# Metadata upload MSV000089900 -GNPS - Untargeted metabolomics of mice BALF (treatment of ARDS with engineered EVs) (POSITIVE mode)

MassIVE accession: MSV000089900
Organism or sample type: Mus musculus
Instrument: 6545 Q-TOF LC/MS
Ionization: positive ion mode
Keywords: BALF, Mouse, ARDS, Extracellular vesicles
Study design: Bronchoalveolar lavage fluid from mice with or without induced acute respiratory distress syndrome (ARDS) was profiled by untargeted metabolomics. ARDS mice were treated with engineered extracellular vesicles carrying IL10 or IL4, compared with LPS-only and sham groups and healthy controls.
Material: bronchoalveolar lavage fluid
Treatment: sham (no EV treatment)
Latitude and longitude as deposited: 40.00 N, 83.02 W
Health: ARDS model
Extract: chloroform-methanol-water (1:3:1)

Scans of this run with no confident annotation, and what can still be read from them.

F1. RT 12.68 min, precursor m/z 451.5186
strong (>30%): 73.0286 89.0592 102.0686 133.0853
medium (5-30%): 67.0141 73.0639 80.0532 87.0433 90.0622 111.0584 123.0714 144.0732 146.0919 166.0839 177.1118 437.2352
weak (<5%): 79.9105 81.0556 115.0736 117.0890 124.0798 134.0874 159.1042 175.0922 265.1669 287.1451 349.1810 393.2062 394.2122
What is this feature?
Not annotated.

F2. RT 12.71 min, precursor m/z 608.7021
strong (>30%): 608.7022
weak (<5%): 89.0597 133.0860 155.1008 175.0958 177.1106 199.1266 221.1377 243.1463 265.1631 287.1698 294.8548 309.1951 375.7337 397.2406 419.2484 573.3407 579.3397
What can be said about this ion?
Unknown.

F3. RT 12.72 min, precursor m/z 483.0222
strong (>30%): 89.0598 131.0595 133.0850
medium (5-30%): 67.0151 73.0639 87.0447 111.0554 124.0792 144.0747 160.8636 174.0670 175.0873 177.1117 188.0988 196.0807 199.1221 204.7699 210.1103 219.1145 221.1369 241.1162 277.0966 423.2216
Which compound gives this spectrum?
Unknown.

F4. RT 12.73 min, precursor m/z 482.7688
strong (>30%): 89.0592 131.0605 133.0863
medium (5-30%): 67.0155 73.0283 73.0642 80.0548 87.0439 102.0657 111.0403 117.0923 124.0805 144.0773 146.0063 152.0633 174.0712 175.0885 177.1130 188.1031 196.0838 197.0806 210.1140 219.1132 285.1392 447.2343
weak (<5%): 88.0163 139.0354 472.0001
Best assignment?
No annotation.

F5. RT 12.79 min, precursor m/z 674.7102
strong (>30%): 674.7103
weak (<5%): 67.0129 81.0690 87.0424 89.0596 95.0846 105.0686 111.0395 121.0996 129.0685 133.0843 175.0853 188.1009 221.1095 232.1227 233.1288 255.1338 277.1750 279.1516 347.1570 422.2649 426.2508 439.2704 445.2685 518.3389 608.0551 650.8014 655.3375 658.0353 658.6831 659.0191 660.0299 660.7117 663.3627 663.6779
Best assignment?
Unassigned.

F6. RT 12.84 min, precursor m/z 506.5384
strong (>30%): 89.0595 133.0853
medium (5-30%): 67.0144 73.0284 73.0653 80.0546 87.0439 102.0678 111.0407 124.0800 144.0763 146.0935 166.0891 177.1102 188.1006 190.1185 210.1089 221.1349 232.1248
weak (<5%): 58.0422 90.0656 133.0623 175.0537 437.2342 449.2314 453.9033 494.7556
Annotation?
No confident match or formula.

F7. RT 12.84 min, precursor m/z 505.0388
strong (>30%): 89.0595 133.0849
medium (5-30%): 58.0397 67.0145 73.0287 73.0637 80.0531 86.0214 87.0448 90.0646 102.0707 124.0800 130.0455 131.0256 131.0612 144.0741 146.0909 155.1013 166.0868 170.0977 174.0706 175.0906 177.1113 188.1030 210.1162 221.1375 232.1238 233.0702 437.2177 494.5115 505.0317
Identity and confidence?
No annotation.

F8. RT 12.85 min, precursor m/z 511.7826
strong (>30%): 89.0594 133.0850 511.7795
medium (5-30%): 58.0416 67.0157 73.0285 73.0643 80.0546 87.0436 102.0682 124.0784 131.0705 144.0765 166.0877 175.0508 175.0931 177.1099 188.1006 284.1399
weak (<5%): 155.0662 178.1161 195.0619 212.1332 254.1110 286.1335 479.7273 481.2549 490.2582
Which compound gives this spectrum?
No annotation.

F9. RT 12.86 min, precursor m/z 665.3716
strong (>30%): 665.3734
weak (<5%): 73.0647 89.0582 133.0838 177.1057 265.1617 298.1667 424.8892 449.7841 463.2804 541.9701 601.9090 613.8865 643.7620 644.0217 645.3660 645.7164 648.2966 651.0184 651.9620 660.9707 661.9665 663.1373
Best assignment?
Losses from the precursor: HF to 645.3660.

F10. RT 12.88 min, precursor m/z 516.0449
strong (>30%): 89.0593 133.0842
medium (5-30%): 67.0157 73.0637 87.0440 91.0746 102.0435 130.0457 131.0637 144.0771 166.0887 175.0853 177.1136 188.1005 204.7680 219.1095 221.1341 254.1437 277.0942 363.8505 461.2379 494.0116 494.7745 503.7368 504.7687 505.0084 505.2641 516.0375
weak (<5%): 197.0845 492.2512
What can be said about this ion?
No confident match or formula.

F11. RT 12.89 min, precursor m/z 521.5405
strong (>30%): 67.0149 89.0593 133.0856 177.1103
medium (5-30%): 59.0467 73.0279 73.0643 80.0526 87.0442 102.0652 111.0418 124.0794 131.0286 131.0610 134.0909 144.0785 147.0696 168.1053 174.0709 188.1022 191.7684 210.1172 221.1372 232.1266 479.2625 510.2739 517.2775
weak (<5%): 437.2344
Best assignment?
No confident match or formula.

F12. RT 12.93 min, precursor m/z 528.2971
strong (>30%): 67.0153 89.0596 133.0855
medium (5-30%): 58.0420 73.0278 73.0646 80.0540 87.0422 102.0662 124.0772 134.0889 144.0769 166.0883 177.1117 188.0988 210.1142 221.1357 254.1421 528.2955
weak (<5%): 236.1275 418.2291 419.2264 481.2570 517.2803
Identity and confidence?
Not annotated.

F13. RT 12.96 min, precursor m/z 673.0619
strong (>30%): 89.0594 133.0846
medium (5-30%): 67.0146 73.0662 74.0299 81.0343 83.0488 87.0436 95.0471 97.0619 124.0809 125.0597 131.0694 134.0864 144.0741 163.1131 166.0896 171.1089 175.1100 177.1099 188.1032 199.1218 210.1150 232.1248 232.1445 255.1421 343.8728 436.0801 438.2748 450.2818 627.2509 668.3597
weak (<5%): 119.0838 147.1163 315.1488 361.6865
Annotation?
Not annotated.

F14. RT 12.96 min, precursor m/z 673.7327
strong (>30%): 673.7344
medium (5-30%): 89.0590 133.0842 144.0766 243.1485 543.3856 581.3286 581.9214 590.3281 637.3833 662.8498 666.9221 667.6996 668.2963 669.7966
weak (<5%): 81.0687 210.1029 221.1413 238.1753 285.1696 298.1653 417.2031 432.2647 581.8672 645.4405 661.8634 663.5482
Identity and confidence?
Unknown.

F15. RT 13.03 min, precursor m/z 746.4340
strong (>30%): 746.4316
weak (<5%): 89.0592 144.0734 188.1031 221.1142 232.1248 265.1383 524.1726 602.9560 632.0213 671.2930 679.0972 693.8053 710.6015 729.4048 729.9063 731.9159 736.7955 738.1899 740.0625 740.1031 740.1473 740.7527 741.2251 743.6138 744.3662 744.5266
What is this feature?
Losses from the precursor: NH3 to 729.4048.
